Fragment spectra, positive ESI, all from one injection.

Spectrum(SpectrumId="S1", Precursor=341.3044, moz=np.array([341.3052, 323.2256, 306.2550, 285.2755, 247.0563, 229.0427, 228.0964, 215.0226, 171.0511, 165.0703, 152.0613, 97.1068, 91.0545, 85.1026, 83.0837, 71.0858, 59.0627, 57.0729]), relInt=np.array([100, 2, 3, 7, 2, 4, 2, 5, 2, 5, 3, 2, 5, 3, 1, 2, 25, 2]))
Small ions: 91.0545 C7H7+, 71.0858 C5H11+. No confident formula. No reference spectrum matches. Retention 206 s.

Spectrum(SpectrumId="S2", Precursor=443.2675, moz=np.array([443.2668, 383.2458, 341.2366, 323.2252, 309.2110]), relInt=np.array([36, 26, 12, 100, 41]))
Losses from the precursor: C2H4O2 to 383.2458. Formula candidates: C21H39N4O4S+ (score 0.11, explains 100%). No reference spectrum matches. Retention 197 s.

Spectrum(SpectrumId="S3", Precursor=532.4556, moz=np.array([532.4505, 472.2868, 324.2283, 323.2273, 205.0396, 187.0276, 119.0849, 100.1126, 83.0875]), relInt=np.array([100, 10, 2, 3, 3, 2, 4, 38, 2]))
Small ions: 100.1126 C6H14N+. Formula candidates: C30H62NO6+ (score 0.48, explains 48%). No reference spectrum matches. Retention 205 s.

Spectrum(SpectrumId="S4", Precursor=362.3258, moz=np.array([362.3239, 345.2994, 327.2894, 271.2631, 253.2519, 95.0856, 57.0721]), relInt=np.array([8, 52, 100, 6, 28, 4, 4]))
Likely the lipid MG 17:0 (C20H40O4, [M+NH4]+). Retention 193 s.
Fragment ions: m/z 95.0856 C7H11+ | m/z 253.2519 C17H33O+ | m/z 271.2631 C17H35O2+ (C3H9NO2 lost) | m/z 327.2894 C20H39O3+ (H2O + NH3 lost) | m/z 345.2994 C20H41O4+ (NH3 lost) | m/z 362.3239 precursor

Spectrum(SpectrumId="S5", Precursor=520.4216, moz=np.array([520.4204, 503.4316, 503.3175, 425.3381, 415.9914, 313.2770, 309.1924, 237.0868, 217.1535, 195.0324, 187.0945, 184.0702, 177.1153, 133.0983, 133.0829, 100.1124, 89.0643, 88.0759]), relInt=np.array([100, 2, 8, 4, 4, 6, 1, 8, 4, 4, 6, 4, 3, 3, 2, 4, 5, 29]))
Tentative composition C28H58NO7+. Retention 208 s.

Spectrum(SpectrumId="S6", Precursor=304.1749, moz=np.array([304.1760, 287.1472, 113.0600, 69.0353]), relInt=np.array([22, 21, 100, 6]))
Formula candidates: C14H26NO6+ (score 0.58, explains 42%). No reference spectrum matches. Retention 214 s.

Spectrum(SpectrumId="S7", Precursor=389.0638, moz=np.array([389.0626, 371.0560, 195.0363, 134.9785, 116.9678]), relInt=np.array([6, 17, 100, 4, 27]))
Possibly a dimer of the ion at 195.0363. Losses from the precursor: H2O to 371.0560. No confident formula. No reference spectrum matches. Retention 204 s.

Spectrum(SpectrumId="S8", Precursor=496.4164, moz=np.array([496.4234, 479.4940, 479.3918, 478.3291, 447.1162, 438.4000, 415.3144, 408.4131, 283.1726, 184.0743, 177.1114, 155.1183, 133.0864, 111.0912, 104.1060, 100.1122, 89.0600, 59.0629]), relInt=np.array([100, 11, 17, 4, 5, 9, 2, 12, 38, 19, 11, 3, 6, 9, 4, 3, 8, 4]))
Losses from the precursor: NH3 to 479.3918. Small ions: 104.1060 C5H14NO+, 100.1122 C6H14N+, 89.0600 C4H9O2+. No confident formula. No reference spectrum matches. Retention 202 s.

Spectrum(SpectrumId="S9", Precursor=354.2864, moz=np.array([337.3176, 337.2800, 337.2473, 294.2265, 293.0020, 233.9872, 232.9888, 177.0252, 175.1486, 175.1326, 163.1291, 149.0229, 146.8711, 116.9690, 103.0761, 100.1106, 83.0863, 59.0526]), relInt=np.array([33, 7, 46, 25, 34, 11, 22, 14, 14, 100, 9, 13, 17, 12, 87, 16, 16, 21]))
Small ions: 103.0761 C5H11O2+, 83.0863 C6H11+. No confident formula. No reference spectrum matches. Retention 214 s.

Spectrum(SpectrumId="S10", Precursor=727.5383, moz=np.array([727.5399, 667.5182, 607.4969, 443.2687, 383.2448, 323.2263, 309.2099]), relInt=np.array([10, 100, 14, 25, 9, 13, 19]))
Losses from the precursor: C2H4O2 to 667.5182. Formula candidates: C40H76N2O7P+ (score 0.18, explains 97%). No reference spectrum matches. Retention 200 s.

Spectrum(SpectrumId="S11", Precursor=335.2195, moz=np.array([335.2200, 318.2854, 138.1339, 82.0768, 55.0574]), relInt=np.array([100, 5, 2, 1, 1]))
Tentative composition C18H32NaO4+. This ion alone may not settle the call. Retention 198 s.

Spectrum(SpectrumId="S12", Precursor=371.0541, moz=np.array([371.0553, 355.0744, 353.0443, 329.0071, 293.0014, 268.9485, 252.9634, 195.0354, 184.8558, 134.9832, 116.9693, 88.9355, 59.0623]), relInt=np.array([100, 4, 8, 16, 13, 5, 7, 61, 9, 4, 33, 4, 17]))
Reads as metal adduct ion. Retention 204 s.

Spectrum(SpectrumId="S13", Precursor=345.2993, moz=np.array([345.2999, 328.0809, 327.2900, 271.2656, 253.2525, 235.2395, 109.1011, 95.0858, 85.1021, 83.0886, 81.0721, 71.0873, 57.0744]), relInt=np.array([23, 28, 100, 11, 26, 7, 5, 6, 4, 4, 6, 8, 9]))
C20H41O4+; most likely C20H40O4 as [M+H]+. No structure assigned. A better scan would help confirm this. Retention 193 s.
Fragment ions: m/z 85.1021 C6H13+ | m/z 95.0858 C7H11+ | m/z 109.1011 C8H13+ | m/z 253.2525 C17H33O+ (C3H8O3 lost) | m/z 271.2656 C17H35O2+ (C3H6O2 lost) | m/z 327.2900 C20H39O3+ (H2O lost) | m/z 345.2999 precursor

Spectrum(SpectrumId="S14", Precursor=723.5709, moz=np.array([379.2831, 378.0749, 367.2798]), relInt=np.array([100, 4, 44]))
Formula candidates: C38H79N2O10+ (score 0.18, explains 94%). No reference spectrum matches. Retention 197 s.

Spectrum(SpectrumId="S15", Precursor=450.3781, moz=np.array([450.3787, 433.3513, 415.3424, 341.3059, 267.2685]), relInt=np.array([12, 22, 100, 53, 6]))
[M+NH4]+ of C24H48O6; a weak lead is 3-(2,3-Dihydroxypropoxy)-2-hydroxypropyl stearate, CCCCCCCCCCCCCCCCCC(=O)OCC(O)COCC(O)CO or something close to it. Likely class: Glycerolipids. Retention 205 s.
Fragment ions: m/z 341.3059 C21H41O3+ | m/z 415.3424 C24H47O5+ (H2O + NH3 lost) | m/z 433.3513 C24H49O6+ (NH3 lost) | m/z 450.3787 precursor
Possible structures for C24H48O6 [M+NH4]+ (probability): 3-(2,3-Dihydroxypropoxy)-2-hydroxypropyl stearate, CCCCCCCCCCCCCCCCCC(=O)OCC(O)COCC(O)CO 65% | CC(C)CCCCCCCCCCCCCCC(=O)OCC(O)COCC(O)CO 9% | CCCCCCCCCCCCCCCCCC(=O)OC(CO)COCC(O)CO 4% | [2-(2,3-dihydroxypropoxy)-3-hydroxypropyl] octadecanoate, CCCCCCCCCCCCCCCCCC(=O)OCC(CO)OCC(O)CO 4% | something else 18%

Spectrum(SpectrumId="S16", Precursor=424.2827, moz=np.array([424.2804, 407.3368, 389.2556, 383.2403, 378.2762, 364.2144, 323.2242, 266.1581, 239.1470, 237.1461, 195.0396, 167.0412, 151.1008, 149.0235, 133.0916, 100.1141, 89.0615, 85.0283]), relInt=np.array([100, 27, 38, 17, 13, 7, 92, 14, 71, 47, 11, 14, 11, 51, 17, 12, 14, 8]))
Losses from the precursor: CH2O2 to 378.2762. Small ions: 85.0283 C4H5O2+. No confident formula. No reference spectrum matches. Retention 206 s.

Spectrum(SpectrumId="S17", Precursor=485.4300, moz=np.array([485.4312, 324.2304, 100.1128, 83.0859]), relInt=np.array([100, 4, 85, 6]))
Tentative composition C28H57N2O4+. Retention 202 s.
Fragment ions: m/z 83.0859 C6H11+ | m/z 100.1128 C6H14N+ | m/z 485.4312 precursor

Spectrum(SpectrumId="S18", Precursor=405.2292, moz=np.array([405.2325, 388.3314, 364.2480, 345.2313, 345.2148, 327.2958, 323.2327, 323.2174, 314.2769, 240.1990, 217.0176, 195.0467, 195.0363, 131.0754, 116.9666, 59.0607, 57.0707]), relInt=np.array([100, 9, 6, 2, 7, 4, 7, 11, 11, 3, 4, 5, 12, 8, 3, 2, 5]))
Small ions: 59.0607 C2H7N2+, 57.0707 C4H9+. No confident formula. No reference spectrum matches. Retention 196 s.

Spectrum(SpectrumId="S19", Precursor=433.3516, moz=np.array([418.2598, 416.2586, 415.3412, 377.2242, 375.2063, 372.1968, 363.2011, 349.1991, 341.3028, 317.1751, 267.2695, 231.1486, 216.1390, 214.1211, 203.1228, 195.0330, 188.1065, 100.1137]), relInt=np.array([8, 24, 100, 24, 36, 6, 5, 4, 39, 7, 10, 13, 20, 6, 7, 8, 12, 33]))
The ion is C24H49O6+. A better scan would help confirm this. Retention 204 s.

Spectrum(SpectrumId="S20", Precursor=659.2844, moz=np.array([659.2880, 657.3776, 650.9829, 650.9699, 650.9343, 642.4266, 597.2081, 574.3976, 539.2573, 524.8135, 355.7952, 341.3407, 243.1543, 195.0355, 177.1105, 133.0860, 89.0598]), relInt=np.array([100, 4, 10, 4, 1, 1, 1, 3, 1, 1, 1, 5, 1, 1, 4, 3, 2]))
Tentative composition C33H50NaO8P2+. This ion alone may not settle the call. Retention 212 s.

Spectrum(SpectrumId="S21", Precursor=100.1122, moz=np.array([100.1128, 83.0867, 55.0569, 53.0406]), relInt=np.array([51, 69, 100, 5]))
The ion is C6H14N+. Retention 213 s.

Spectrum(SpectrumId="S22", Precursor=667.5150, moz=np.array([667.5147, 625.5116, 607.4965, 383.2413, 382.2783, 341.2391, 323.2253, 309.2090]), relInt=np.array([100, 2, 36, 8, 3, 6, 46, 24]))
Losses from the precursor: C2H4O2 to 607.4965. Formula candidates: C36H73N2NaO5P+ (score 0.17, explains 100%). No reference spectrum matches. Retention 197 s.

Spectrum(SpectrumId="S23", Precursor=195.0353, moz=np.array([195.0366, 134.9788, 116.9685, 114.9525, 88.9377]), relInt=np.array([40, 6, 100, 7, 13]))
Reads as inorganic or metal-containing ion. Retention 195 s.

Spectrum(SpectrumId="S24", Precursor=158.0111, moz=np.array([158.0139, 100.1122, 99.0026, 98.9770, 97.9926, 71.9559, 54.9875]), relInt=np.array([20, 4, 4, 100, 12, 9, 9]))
Probably not a sample metabolite as such: calcium adduct ion, CaC2H6N4O2+. Retention 211 s.

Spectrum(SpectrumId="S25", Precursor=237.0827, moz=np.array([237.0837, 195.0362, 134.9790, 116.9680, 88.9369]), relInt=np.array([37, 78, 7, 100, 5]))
Probably not a sample metabolite as such: calcium adduct ion, CaC8H21O3S+. Retention 200 s.

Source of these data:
Species: Mus musculus
Material: sciatic nerve
Treatment: high-fat diet (54% kcal lard)
Method: QTOF positive mode
Time: 36 weeks of age
Genotype: wild type
Strain: BTBR
Title: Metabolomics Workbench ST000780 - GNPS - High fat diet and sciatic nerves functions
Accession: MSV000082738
